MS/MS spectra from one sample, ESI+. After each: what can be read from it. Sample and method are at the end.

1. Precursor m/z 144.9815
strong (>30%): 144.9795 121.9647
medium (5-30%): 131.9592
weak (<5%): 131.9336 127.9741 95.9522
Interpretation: Reads as inorganic or metal-containing ion. (p = 0.80). RT 10.1 min.

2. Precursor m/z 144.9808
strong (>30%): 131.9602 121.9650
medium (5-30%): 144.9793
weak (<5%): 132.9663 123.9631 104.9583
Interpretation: Reads as inorganic or metal-containing ion. (p = 0.80). RT 9.9 min.

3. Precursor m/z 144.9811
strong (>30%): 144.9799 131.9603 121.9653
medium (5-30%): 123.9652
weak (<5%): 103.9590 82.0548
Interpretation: Reads as inorganic or metal-containing ion. (p = 0.80). RT 10.1 min.

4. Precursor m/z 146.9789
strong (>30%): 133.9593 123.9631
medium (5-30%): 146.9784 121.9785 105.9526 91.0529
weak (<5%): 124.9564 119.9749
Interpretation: Reads as inorganic or metal-containing ion. (p = 0.80). RT 10.0 min.

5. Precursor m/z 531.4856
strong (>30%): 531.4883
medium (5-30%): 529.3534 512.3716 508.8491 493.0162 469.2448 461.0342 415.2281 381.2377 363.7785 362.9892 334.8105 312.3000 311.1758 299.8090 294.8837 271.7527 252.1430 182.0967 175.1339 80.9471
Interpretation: Tentative composition C32H64N2NaO2+. This ion alone may not settle the call. RT 9.7 min.

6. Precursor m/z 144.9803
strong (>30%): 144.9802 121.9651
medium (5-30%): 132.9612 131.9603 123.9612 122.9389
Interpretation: Reads as inorganic or metal-containing ion. (p = 0.80). RT 9.7 min.

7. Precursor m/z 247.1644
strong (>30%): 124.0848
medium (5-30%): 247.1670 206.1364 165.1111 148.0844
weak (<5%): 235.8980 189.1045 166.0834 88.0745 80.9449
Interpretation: Tentative composition C11H23N2O4+. A better scan would help confirm this. RT 9.9 min.

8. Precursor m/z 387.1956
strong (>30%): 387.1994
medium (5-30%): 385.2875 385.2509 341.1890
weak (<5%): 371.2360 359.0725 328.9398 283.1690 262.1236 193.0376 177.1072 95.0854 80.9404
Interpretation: Losses from the precursor: CH2O2 to 341.1890. Low-mass fragments fit 95.0854 C7H11+. No formula scored well. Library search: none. RT 10.3 min.

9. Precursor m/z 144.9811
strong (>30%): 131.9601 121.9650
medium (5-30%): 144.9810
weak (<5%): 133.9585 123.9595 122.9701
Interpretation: Reads as inorganic or metal-containing ion. (p = 0.80). RT 10.2 min.

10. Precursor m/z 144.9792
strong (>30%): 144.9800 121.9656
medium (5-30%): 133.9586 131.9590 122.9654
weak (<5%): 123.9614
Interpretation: Reads as inorganic or metal-containing ion. (p = 0.80). RT 9.8 min.

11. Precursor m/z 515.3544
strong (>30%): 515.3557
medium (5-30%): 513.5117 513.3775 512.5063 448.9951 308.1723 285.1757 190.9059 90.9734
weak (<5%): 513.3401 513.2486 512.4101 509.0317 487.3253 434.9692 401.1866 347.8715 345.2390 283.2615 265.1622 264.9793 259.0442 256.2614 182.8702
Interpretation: Tentative composition C28H51O8+. A better scan would help confirm this. RT 10.0 min.

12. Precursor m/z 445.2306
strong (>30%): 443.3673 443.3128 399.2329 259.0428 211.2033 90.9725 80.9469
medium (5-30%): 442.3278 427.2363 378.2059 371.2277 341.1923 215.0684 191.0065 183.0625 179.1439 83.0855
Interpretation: Losses from the precursor: C2H2O3 to 371.2277. Low-mass fragments fit 83.0855 C6H11+. No formula scored well. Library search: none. RT 10.1 min.

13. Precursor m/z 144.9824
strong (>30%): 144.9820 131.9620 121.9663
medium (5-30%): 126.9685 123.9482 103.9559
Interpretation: Reads as chromium adduct ion (CrC2H7NO3+). (p = 0.86). RT 9.8 min.

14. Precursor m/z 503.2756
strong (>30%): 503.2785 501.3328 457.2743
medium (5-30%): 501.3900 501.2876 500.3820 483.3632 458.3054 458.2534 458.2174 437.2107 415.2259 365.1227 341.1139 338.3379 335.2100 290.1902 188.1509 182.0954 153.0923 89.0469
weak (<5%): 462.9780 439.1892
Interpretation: Losses from the precursor: CH3NO to 458.2534, C2H7N to 458.2174. No formula scored well. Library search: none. RT 9.9 min.

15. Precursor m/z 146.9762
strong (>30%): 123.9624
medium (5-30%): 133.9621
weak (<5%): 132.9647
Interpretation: Reads as inorganic or metal-containing ion. A better scan would help confirm this. (p = 0.63). RT 10.0 min.

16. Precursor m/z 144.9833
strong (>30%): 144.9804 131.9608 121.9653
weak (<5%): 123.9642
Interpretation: Tentative composition C5H2N2NaS+. This spectrum alone may not be enough to confirm it. Much of the strong signal is not assigned to this ion. RT 9.9 min.

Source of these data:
Mass spectrometer: maXis
Study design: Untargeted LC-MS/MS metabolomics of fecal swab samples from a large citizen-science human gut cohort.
Run type: blank
Dataset: AmericanGut3K dataset
Accession: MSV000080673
